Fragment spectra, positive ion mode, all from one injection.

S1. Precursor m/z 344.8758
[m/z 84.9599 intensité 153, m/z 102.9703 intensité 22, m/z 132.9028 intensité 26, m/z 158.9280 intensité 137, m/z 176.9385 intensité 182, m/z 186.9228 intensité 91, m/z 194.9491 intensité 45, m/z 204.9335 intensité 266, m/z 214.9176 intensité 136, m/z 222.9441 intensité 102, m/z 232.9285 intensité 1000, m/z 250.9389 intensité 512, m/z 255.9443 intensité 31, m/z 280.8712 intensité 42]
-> Reads as inorganic or metal-containing ion. (p = 0.80). RT = 33 s

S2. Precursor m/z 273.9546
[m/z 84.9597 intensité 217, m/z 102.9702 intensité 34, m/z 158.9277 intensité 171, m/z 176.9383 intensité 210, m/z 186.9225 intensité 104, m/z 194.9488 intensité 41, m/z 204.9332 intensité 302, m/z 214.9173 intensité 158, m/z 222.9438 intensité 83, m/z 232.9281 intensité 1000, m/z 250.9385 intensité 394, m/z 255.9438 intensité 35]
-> Reads as inorganic or metal-containing ion. (p = 0.80). RT = 33 s

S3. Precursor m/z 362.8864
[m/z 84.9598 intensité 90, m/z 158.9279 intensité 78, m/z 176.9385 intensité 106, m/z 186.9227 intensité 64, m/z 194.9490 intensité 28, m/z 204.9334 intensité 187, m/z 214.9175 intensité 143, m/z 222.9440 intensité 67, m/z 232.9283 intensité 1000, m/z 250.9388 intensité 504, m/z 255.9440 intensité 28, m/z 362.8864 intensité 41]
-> Reads as inorganic or metal-containing ion. (p = 0.80). RT = 34 s

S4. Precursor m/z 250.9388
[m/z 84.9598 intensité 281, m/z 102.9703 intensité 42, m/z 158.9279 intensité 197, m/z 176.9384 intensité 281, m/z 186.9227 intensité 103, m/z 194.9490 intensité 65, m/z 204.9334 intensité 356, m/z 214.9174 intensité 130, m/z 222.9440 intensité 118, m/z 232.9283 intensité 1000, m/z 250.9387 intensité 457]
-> Reads as inorganic or metal-containing ion. (p = 0.80). RT = 34 s

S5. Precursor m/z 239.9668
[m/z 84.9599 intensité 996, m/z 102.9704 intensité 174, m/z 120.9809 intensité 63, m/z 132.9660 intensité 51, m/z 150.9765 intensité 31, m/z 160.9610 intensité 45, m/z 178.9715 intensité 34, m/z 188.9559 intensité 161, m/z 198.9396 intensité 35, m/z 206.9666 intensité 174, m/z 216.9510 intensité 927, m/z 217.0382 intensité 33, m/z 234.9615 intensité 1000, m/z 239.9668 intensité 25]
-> Reads as inorganic or metal-containing ion. (p = 0.80). RT = 34 s

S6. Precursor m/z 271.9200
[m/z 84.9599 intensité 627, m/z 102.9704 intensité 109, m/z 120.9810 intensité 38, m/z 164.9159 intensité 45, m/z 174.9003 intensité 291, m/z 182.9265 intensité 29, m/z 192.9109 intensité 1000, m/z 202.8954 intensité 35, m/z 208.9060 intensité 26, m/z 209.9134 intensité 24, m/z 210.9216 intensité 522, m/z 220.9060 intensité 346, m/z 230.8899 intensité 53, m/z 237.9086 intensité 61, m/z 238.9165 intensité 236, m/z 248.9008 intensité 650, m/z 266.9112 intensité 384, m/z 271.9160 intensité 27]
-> Reads as inorganic or metal-containing ion. (p = 0.80). RT = 34 s

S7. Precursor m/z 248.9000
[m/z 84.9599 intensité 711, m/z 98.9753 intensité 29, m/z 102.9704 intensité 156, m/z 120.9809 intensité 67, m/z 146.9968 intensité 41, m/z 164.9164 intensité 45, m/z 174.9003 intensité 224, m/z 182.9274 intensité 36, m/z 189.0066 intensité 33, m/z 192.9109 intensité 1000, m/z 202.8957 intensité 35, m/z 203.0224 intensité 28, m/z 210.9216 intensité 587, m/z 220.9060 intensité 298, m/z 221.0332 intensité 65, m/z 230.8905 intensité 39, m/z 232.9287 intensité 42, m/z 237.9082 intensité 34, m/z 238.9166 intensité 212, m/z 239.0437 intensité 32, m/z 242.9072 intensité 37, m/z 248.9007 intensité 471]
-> Reads as inorganic or metal-containing ion. (p = 0.80). RT = 34 s

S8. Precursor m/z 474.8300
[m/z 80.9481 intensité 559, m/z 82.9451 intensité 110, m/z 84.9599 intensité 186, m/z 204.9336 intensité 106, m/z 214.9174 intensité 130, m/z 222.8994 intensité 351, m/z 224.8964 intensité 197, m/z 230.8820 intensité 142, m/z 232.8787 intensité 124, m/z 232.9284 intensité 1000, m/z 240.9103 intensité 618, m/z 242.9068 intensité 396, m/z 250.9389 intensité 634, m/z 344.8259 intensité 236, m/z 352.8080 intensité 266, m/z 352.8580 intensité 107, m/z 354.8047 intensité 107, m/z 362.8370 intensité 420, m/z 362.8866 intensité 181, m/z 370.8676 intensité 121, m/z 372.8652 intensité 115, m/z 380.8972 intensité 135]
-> Reads as inorganic or metal-containing ion. (p = 0.80). RT = 35 s

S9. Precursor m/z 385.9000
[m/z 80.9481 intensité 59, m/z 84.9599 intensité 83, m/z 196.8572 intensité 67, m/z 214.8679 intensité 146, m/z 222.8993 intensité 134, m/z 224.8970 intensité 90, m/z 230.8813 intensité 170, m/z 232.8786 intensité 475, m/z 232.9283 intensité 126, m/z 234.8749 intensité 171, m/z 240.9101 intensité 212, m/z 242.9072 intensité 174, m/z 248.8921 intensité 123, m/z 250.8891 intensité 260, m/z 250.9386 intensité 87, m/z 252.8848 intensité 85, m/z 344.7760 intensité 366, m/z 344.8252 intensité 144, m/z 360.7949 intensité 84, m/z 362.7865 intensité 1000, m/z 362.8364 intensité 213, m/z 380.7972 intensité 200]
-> Reads as inorganic or metal-containing ion. (p = 0.65). RT = 35 s

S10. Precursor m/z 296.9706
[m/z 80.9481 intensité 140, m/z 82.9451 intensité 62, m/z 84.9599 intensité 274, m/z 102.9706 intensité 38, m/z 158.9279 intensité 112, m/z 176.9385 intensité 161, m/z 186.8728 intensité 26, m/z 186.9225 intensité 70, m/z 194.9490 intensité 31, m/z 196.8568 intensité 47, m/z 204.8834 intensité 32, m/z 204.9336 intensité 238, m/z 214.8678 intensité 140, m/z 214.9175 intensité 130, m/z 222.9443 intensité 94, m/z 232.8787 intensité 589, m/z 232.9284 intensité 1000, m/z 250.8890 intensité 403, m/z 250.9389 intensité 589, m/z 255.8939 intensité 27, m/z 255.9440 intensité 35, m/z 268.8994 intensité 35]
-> Reads as inorganic or metal-containing ion. (p = 0.80). RT = 36 s

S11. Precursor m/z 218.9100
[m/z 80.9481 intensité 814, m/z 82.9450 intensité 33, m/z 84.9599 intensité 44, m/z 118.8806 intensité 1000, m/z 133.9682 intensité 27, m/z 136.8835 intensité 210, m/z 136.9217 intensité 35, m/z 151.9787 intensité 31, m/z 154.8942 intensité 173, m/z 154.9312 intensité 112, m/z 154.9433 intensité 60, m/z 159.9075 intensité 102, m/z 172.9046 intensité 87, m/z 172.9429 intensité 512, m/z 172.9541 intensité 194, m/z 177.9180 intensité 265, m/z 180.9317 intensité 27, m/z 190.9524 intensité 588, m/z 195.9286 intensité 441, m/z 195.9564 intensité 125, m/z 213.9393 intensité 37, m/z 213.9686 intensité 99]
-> Reads as inorganic or metal-containing ion. (p = 0.65). RT = 36 s

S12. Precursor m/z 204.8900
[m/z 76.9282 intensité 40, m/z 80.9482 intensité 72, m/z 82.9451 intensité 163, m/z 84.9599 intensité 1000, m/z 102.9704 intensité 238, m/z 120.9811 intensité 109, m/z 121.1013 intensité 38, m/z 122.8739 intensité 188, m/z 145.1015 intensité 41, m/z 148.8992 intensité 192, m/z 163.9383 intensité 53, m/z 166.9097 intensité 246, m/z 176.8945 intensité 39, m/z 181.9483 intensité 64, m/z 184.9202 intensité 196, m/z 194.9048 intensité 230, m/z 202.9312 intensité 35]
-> Reads as inorganic or metal-containing ion. (p = 0.80). RT = 37 s

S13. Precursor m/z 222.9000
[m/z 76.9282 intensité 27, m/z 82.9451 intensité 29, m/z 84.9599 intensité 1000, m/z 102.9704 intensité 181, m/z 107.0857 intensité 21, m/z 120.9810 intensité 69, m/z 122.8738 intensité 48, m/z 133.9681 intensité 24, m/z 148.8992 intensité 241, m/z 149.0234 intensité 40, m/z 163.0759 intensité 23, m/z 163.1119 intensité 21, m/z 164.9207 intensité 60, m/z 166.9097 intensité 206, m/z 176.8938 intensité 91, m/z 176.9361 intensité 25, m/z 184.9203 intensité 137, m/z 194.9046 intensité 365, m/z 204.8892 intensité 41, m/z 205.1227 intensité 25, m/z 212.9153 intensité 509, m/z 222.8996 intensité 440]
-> Reads as inorganic or metal-containing ion. (p = 0.80). RT = 37 s

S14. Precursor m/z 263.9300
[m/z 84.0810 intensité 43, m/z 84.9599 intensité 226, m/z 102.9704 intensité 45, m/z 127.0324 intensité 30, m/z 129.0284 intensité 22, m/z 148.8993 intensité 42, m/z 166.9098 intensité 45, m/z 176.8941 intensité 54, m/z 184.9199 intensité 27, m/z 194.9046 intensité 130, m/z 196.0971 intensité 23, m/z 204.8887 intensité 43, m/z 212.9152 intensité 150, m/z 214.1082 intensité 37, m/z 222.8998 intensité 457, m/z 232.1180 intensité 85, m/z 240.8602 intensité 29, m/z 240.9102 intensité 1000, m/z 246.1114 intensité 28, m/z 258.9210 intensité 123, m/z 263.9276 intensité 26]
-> Reads as inorganic or metal-containing ion. (p = 0.80). RT = 37 s

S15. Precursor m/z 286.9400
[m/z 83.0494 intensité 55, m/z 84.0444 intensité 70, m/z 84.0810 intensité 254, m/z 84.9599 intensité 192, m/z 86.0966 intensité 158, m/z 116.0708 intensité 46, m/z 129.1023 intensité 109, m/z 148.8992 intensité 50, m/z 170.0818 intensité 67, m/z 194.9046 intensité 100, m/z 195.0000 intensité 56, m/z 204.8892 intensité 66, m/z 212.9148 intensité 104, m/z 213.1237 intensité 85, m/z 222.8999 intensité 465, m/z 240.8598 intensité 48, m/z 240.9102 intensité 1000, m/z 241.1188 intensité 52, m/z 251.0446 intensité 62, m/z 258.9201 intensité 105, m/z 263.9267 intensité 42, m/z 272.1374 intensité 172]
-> Reads as inorganic or metal-containing ion. (p = 0.80). RT = 38 s

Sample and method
Source given for the study: environmental samples
Acquired on: Q Exactive
Study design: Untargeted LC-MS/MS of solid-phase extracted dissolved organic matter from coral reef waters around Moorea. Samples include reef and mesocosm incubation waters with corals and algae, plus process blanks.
Run details: material: reef seawater dissolved organic matter (PPL extract); extract: solid-phase extraction (PPL); setting: coral reef, Moorea
Data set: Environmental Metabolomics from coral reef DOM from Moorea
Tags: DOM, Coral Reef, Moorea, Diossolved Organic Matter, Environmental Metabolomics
